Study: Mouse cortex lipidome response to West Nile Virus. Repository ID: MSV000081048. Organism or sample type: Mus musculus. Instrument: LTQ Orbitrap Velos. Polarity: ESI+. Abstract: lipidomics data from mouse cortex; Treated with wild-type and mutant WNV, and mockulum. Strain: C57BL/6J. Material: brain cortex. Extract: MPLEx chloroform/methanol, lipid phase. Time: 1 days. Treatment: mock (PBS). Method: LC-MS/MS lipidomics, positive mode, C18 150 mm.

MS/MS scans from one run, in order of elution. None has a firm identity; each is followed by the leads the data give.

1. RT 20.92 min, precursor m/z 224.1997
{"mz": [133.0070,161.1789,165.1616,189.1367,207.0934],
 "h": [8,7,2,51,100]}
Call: Best ion formula, uncertain: C14H26NO+. Some main peaks are unassigned, so the spectrum may be mixed.

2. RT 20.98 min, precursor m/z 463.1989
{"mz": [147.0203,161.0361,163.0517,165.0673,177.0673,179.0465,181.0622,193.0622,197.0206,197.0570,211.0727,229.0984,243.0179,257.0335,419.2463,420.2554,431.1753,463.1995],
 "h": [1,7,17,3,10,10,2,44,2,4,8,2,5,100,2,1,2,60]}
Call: Formula candidates: C21H37O7P2+ 0.18.

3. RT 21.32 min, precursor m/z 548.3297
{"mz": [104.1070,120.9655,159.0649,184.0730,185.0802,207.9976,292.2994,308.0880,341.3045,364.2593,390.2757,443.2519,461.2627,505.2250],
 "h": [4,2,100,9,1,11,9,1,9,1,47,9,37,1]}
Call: Formula candidates: C25H52NNaO8P+ 0.67; C29H46N3O7+ 0.09. If right, neutral C25H52NO8P, [M+Na]+. Under C25H52NNaO8P+: fragment formulas: 461.2627 C21H43NaO7P+, 443.2519 C21H41NaO6P+, 341.3045 C21H41O3+, 292.2994 C20H38N+, 207.9976 C3H8NNaO6P+, 159.0649 C7H11O4+, 104.1070 C5H14NO+.

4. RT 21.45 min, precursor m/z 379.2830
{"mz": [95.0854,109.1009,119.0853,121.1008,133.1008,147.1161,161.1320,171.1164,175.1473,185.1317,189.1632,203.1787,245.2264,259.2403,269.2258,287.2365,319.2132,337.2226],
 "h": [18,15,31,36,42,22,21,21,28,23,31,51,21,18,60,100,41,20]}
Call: Ion C23H39O4+, likely [M+H]+ of C23H38O4; structure open. Likely class: Glycerolipids. Confidence 0.96.
Peaks: m/z 95.0854 C7H11+ | m/z 109.1009 C8H13+ | m/z 119.0853 C9H11+ | m/z 121.1008 C9H13+ | m/z 133.1008 C10H13+ | m/z 147.1161 C11H15+ | m/z 161.1320 C12H17+ | m/z 171.1164 C13H15+ | m/z 175.1473 C13H19+ | m/z 185.1317 C14H17+ | m/z 189.1632 C14H21+ | m/z 203.1787 C15H23+ | m/z 245.2264 C18H29+ | m/z 259.2403 C19H31+ | m/z 269.2258 C20H29+ | m/z 287.2365 C20H31O+ (loss of C3H8O3)

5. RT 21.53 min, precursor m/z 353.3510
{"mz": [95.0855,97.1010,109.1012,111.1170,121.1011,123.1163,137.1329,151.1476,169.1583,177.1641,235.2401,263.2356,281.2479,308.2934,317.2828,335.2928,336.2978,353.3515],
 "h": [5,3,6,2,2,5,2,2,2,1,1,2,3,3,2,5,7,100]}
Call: Neutral losses: C2H7N to 308.2934. Fragments with one fitting formula: 151.1476 C11H19+, 137.1329 C10H17+, 123.1163 C9H15+, 121.1011 C9H13+, 111.1170 C8H15+, 109.1012 C8H13+, 97.1010 C7H13+, 95.0855 C7H11+.

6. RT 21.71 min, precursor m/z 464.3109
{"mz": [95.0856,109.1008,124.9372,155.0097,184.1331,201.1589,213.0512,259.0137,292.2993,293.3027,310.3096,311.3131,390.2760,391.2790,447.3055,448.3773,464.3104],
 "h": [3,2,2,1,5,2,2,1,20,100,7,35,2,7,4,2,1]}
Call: The ion is C23H47NO6P+.

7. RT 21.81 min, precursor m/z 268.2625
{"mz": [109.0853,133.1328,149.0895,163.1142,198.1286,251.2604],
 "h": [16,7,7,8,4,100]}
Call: Best ion formula, uncertain: C17H34NO+. Confidence 0.77.

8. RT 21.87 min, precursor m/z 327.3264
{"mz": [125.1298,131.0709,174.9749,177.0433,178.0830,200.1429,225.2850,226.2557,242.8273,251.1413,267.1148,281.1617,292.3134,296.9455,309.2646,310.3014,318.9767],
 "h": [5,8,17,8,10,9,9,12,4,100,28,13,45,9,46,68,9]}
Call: Best ion formula, uncertain: C21H43O2+. A better scan would help confirm this.
